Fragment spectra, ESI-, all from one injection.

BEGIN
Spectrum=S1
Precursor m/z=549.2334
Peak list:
Peak: 59.0137, Intensity: 47 C2H3O2-
Peak: 71.0137, Intensity: 17 C3H3O2-
Peak: 83.0502, Intensity: 5 C5H7O-
Peak: 85.0295, Intensity: 4 C4H5O2-
Peak: 87.0087, Intensity: 9 C3H3O3-
Peak: 89.0244, Intensity: 20 C3H5O3-
Peak: 101.0243, Intensity: 11 C4H5O3-
Peak: 107.0502, Intensity: 9 C7H7O-
Peak: 113.0244, Intensity: 9 C5H5O3-
Peak: 119.0353, Intensity: 6 C4H7O4-
Peak: 119.0501, Intensity: 15 C8H7O-
Peak: 120.0582, Intensity: 4
Peak: 135.0450, Intensity: 4 C8H7O2-
Peak: 161.0970, Intensity: 18 C11H13O-
Peak: 161.1333, Intensity: 12 C12H17-
Peak: 187.1126, Intensity: 30 C13H15O-
Peak: 189.0918, Intensity: 18 C12H13O2-
Peak: 205.1230, Intensity: 14 C13H17O2-
Peak: 207.1023, Intensity: 5 C12H15O3-
Peak: 249.1128, Intensity: 10
Peak: 299.1132, Intensity: 11
Peak: 549.2332, Intensity: 100 precursor
END
Tentative composition C28H37O11-. Collision energy 27.5.

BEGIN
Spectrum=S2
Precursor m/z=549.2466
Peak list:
Peak: 57.9352, Intensity: 3
Peak: 59.0135, Intensity: 12 C2H3O2-
Peak: 61.9883, Intensity: 4
Peak: 70.8969, Intensity: 3
Peak: 70.9003, Intensity: 7
Peak: 71.0137, Intensity: 13 C3H3O2-
Peak: 73.0293, Intensity: 8 C3H5O2-
Peak: 83.0139, Intensity: 3
Peak: 85.0293, Intensity: 9 C4H5O2-
Peak: 89.0245, Intensity: 4 C3H5O3-
Peak: 101.0241, Intensity: 12 C4H5O3-
Peak: 106.0611, Intensity: 3
Peak: 113.0243, Intensity: 7 C5H5O3-
Peak: 149.1670, Intensity: 2
Peak: 161.0447, Intensity: 5
Peak: 357.2246, Intensity: 3
Peak: 381.2273, Intensity: 6
Peak: 489.2656, Intensity: 5
Peak: 513.2701, Intensity: 86 C26H41O10- loss of HCl
Peak: 514.2721, Intensity: 10
Peak: 530.3947, Intensity: 3
Peak: 549.2462, Intensity: 100 precursor
END
Likely formula C26H42O10 ([M+Cl]-, ion C26H42ClO10-). Collision energy 27.5.

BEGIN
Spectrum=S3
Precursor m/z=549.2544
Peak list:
Peak: 59.0137, Intensity: 54 C2H3O2-
Peak: 71.0138, Intensity: 28 C3H3O2-
Peak: 85.0294, Intensity: 9 C4H5O2-
Peak: 89.0244, Intensity: 28 C3H5O3-
Peak: 93.0344, Intensity: 9 C6H5O-
Peak: 101.0242, Intensity: 18 C4H5O3-
Peak: 111.0451, Intensity: 6 C6H7O2-
Peak: 113.0244, Intensity: 12 C5H5O3-
Peak: 119.0348, Intensity: 10 C4H7O4-
Peak: 121.0293, Intensity: 4
Peak: 135.0453, Intensity: 5 C8H7O2-
Peak: 155.0347, Intensity: 8 C7H7O4-
Peak: 161.0240, Intensity: 8 C9H5O3-
Peak: 173.0453, Intensity: 24 C7H9O5-
Peak: 191.0556, Intensity: 5 C7H11O6-
Peak: 195.1388, Intensity: 16 C12H19O2-
Peak: 213.1490, Intensity: 5
Peak: 369.1351, Intensity: 5
Peak: 375.2017, Intensity: 100
Peak: 376.2052, Intensity: 5
Peak: 387.1453, Intensity: 4
Peak: 549.2545, Intensity: 79 precursor
END
Composition C25H41O13-; not identified further. Collision energy 27.5.

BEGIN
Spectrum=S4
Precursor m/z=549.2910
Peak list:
Peak: 59.0137, Intensity: 35 C2H3O2-
Peak: 61.9881, Intensity: 2
Peak: 71.0137, Intensity: 31 C3H3O2-
Peak: 73.0294, Intensity: 14 C3H5O2-
Peak: 83.0137, Intensity: 6 C4H3O2-
Peak: 85.0294, Intensity: 16 C4H5O2-
Peak: 89.0242, Intensity: 9 C3H5O3-
Peak: 95.0138, Intensity: 3
Peak: 99.0086, Intensity: 7 C4H3O3-
Peak: 101.0243, Intensity: 28 C4H5O3-
Peak: 113.0245, Intensity: 12 C5H5O3-
Peak: 153.0549, Intensity: 2
Peak: 159.0298, Intensity: 2
Peak: 161.0454, Intensity: 10 C6H9O5-
Peak: 357.2277, Intensity: 20
Peak: 445.3161, Intensity: 3
Peak: 463.3286, Intensity: 2
Peak: 489.2697, Intensity: 100
Peak: 490.2735, Intensity: 7
Peak: 513.2709, Intensity: 5 C26H41O10- loss of 2 H2O
END
Composition C26H45O12-; not identified further. Collision energy 27.5.

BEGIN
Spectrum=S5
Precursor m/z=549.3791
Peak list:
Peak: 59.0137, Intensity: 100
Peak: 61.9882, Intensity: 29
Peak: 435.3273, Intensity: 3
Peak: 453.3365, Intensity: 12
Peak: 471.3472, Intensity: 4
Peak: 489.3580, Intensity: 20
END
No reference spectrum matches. No confident formula. Precursor loses C2H4O2 to 489.3580. Small ions: 59.0137 C2H3O2-. Collision energy 27.5.

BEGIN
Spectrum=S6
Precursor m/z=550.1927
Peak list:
Peak: 59.0137, Intensity: 100 C2H3O2-
Peak: 123.0450, Intensity: 4 C7H7O2-
Peak: 153.0555, Intensity: 7 C8H9O3-
Peak: 161.0244, Intensity: 9 C9H5O3-
Peak: 176.0714, Intensity: 12 C10H10NO2-
Peak: 177.0554, Intensity: 8 C10H9O3-
Peak: 184.0765, Intensity: 5 C12H10NO-
Peak: 190.0870, Intensity: 6 C11H12NO2-
Peak: 195.0656, Intensity: 5
Peak: 201.0791, Intensity: 4
Peak: 209.0456, Intensity: 6 C10H9O5-
Peak: 216.1028, Intensity: 16 C13H14NO2-
Peak: 218.0820, Intensity: 4
Peak: 248.1285, Intensity: 15
Peak: 266.1029, Intensity: 6
Peak: 292.1187, Intensity: 39
Peak: 310.1274, Intensity: 5
Peak: 326.1239, Intensity: 5
Peak: 352.1399, Intensity: 8 C17H22NO7-
Peak: 488.1917, Intensity: 7
Peak: 506.1657, Intensity: 36
Peak: 550.1873, Intensity: 33
END
Tentative composition C26H32NO12-. Collision energy 27.5.

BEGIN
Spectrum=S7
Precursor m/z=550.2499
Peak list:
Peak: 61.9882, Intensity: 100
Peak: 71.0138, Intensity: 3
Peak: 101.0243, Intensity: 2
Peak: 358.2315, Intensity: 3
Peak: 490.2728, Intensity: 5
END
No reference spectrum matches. Ranked ion formulas (unconfirmed): C28H42NO6P2- (score 0.59, explains 100%). Collision energy 27.5.

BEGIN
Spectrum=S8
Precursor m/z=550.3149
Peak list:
Peak: 59.0138, Intensity: 26 C2H3O2-
Peak: 61.9883, Intensity: 9
Peak: 78.9590, Intensity: 20 O3P-
Peak: 152.9957, Intensity: 3
Peak: 168.0429, Intensity: 4
Peak: 224.0692, Intensity: 7 C7H15NO5P-
Peak: 242.0798, Intensity: 2
Peak: 251.2014, Intensity: 100 C16H27O2-
Peak: 252.2051, Intensity: 6
Peak: 476.2780, Intensity: 72 C23H43NO7P- loss of C3H6O2
Peak: 477.2818, Intensity: 6
END
Tentatively the lipid LPC 16:2 (C24H46NO7P, [M+CH3COO]-). Collision energy 27.5.

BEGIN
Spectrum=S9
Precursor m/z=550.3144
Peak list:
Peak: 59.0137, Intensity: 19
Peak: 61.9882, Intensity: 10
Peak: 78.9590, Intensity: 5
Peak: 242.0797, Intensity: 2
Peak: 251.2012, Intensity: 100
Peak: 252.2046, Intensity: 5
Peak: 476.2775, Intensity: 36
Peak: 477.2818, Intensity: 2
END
Composition C26H49NO9P-; not identified further. Collision energy 27.5.

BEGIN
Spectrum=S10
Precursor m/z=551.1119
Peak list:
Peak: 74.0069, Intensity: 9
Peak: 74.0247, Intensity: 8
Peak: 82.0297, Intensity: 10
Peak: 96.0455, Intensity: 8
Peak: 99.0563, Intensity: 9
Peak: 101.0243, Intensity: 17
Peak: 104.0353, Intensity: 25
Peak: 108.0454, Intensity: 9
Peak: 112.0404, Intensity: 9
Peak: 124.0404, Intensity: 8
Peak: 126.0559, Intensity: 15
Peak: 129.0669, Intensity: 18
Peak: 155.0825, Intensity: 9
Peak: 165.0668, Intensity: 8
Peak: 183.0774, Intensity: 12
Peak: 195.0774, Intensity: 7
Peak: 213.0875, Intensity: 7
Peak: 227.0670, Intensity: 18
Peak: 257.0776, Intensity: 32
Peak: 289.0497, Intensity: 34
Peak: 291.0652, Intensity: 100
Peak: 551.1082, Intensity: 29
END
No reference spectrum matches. No confident formula. Small ions: 129.0669 C5H9N2O2-, 126.0559 C6H8NO2-, 124.0404 C6H6NO2-, 112.0404 C5H6NO2-, 108.0454 C6H6NO-, 104.0353 C3H6NO3-, 101.0243 C4H5O3-, 99.0563 C4H7N2O-, 96.0455 C5H6NO-, 82.0297 C4H4NO-, 74.0247 C2H4NO2-. Collision energy 27.5.

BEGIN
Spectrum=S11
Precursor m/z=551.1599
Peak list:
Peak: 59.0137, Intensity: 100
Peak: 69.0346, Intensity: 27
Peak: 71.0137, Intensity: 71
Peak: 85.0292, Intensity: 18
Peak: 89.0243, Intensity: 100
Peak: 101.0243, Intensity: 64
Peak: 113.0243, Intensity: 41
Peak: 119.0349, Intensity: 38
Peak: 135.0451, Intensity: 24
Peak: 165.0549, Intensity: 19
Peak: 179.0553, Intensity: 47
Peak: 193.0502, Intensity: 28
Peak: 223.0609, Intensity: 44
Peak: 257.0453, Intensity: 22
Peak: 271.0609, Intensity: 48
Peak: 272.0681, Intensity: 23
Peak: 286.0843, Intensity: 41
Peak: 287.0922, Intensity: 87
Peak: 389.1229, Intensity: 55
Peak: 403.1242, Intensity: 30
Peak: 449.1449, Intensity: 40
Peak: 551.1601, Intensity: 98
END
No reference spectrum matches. No confident formula. Small ions: 113.0243 C5H5O3-, 101.0243 C4H5O3-, 89.0243 C3H5O3-, 85.0292 C4H5O2-, 71.0137 C3H3O2-, 69.0346 C4H5O-, 59.0137 C2H3O2-. Collision energy 27.5.

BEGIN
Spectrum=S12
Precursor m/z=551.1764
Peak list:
Peak: 119.0501, Intensity: 4
Peak: 121.0293, Intensity: 4 C7H5O2-
Peak: 122.0372, Intensity: 6
Peak: 132.0217, Intensity: 13
Peak: 133.0299, Intensity: 4
Peak: 134.0373, Intensity: 21 C8H6O2-•
Peak: 149.0605, Intensity: 5 C9H9O2-
Peak: 150.0321, Intensity: 52 C8H6O3-•
Peak: 160.0164, Intensity: 65
Peak: 163.0403, Intensity: 5 C9H7O3-
Peak: 165.0555, Intensity: 85 C9H9O3-
Peak: 175.0398, Intensity: 82 C10H7O3-
Peak: 180.0419, Intensity: 4
Peak: 190.0635, Intensity: 9
Peak: 191.0712, Intensity: 6 C11H11O3-
Peak: 193.0503, Intensity: 23 C10H9O4-
Peak: 205.0864, Intensity: 7
Peak: 208.0742, Intensity: 7
Peak: 337.0924, Intensity: 100
Peak: 338.0956, Intensity: 5
Peak: 359.1496, Intensity: 48
Peak: 551.1761, Intensity: 42 precursor
END
Likely formula C26H32O13 ([M-H]-, ion C26H31O13-). Collision energy 27.5.

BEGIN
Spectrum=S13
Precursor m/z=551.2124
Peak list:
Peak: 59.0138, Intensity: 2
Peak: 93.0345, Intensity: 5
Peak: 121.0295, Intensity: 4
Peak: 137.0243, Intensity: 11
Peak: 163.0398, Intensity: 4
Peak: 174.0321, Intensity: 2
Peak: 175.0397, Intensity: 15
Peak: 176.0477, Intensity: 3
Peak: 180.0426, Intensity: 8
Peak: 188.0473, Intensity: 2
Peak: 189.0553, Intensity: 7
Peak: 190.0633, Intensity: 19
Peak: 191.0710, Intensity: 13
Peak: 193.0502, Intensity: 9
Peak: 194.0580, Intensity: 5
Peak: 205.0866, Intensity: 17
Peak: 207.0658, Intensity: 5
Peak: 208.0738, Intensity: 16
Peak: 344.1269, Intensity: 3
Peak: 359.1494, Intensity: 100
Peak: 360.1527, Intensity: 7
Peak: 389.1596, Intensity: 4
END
Composition C27H35O12-; not identified further. Collision energy 27.5.

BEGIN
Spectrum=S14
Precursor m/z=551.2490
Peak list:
Peak: 57.0343, Intensity: 3 C3H5O-
Peak: 59.0137, Intensity: 57 C2H3O2-
Peak: 71.0137, Intensity: 14 C3H3O2-
Peak: 80.0265, Intensity: 1
Peak: 85.0293, Intensity: 3 C4H5O2-
Peak: 89.0243, Intensity: 17 C3H5O3-
Peak: 99.0453, Intensity: 4 C5H7O2-
Peak: 101.0243, Intensity: 9 C4H5O3-
Peak: 113.0243, Intensity: 6 C5H5O3-
Peak: 119.0352, Intensity: 7 C4H7O4-
Peak: 119.0501, Intensity: 13 C8H7O-
Peak: 121.0657, Intensity: 2
Peak: 165.1286, Intensity: 3 C11H17O-
Peak: 189.1279, Intensity: 5
Peak: 191.1085, Intensity: 2 C12H15O2-
Peak: 207.1386, Intensity: 14
Peak: 209.1180, Intensity: 8 C12H17O3-
Peak: 233.1176, Intensity: 2
Peak: 251.1287, Intensity: 4 C14H19O4-
Peak: 299.1129, Intensity: 6
Peak: 533.2353, Intensity: 4
Peak: 551.2486, Intensity: 100 precursor
END
Tentative composition C28H39O11-. Collision energy 27.5.

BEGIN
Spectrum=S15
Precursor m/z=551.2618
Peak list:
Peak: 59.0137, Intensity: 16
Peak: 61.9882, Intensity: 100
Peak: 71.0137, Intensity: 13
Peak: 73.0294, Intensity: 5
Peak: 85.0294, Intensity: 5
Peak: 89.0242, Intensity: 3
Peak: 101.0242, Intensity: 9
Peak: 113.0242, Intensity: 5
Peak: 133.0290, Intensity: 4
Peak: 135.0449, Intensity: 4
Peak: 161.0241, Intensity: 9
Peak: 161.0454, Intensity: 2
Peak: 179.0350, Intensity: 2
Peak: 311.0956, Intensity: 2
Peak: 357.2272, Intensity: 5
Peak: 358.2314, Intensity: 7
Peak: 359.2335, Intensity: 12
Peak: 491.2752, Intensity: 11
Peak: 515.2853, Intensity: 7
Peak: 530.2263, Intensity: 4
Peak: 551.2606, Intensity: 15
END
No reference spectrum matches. No confident formula. Small ions: 113.0242 C5H5O3-, 101.0242 C4H5O3-, 71.0137 C3H3O2-, 59.0137 C2H3O2-. Collision energy 27.5.

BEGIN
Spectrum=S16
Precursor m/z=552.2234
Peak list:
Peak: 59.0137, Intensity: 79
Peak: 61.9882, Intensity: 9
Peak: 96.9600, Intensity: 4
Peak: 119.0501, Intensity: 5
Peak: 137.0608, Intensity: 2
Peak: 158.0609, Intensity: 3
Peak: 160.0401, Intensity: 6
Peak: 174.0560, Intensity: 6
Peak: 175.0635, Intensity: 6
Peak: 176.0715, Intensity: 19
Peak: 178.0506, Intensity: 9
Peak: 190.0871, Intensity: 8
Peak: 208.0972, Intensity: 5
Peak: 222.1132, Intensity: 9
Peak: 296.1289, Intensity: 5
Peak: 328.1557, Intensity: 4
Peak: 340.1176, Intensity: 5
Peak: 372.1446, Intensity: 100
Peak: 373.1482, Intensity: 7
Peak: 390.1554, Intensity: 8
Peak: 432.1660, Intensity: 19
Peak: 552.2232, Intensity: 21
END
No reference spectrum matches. No confident formula. Small ions: 119.0501 C8H7O-, 59.0137 C2H3O2-. Collision energy 27.5.

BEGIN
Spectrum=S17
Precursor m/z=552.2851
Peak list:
Peak: 59.0137, Intensity: 15 C2H3O2-
Peak: 61.9882, Intensity: 74
Peak: 78.9590, Intensity: 12
Peak: 168.0427, Intensity: 2
Peak: 242.0792, Intensity: 3
Peak: 277.2168, Intensity: 100
Peak: 278.2205, Intensity: 5
Peak: 502.2935, Intensity: 44 C25H45NO7P- loss of CH3Cl
Peak: 503.2973, Intensity: 4
END
Tentative composition C26H48ClNO7P-. Collision energy 27.5.

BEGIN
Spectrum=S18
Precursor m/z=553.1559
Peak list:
Peak: 59.0137, Intensity: 3
Peak: 71.0138, Intensity: 3
Peak: 89.0243, Intensity: 3
Peak: 93.0345, Intensity: 35 C6H5O-
Peak: 134.0373, Intensity: 3
Peak: 137.0243, Intensity: 100 C7H5O3-
Peak: 138.0274, Intensity: 2
Peak: 150.0323, Intensity: 3
Peak: 165.0557, Intensity: 3
Peak: 193.0504, Intensity: 5 C10H9O4-
Peak: 389.1230, Intensity: 3
END
Likely formula C25H30O14 ([M-H]-, ion C25H29O14-). Collision energy 27.5.

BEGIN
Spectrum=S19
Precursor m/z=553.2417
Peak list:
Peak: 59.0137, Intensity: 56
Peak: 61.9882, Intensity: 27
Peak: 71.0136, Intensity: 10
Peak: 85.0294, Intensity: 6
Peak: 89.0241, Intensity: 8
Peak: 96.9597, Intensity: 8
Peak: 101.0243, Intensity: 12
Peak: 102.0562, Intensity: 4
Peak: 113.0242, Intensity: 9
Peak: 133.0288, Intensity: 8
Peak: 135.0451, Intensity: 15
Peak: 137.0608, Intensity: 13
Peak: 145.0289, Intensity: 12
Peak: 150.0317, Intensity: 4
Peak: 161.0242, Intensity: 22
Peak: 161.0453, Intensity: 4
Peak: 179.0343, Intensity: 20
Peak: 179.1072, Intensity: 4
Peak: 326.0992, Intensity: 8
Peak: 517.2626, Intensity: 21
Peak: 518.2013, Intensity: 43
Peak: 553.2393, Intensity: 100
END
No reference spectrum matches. No confident formula. Small ions: 150.0317 C6H4N3O2-, 113.0242 C5H5O3-, 102.0562 C4H8NO2-, 101.0243 C4H5O3-, 89.0241 C3H5O3-, 85.0294 C4H5O2-, 71.0136 C3H3O2-, 59.0137 C2H3O2-. Collision energy 27.5.

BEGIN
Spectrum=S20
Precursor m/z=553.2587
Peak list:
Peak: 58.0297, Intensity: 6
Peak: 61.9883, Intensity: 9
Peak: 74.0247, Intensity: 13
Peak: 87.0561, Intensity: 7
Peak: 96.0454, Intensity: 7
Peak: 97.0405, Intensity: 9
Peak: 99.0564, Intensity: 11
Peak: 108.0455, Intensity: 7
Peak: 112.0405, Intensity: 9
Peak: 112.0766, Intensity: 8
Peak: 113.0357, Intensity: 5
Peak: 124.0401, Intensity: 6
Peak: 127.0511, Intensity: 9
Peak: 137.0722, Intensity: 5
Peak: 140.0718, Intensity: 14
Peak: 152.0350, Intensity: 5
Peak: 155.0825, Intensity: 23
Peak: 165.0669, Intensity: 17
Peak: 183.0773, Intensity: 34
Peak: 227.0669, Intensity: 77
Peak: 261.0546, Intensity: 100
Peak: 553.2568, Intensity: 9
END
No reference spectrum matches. No confident formula. Small ions: 165.0669 C8H9N2O2-, 155.0825 C7H11N2O2-, 140.0718 C7H10NO2-, 127.0511 C5H7N2O2-, 113.0357 C4H5N2O2-, 112.0766 C6H10NO-, 112.0405 C5H6NO2-, 108.0455 C6H6NO-, 99.0564 C4H7N2O-, 97.0405 C4H5N2O-, 96.0454 C5H6NO-, 87.0561 C3H7N2O-, 74.0247 C2H4NO2-, 58.0297 C2H4NO-. Collision energy 27.5.

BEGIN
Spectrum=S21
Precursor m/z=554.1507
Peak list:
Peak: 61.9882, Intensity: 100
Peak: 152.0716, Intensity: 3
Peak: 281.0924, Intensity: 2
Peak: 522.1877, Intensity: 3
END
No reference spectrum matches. No confident formula. Collision energy 27.5.

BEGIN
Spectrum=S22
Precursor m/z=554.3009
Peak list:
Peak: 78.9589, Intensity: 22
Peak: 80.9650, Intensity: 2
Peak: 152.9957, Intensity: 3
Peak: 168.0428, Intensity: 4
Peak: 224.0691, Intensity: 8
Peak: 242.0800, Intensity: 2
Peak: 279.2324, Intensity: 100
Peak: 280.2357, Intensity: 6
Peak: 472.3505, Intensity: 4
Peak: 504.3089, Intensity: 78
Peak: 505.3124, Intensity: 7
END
Tentative composition C26H50ClNO7P-. Collision energy 27.5.

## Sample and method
Species named by the depositors: Osmanthus fragrans
Mass spectrometer: Q Exactive
Title: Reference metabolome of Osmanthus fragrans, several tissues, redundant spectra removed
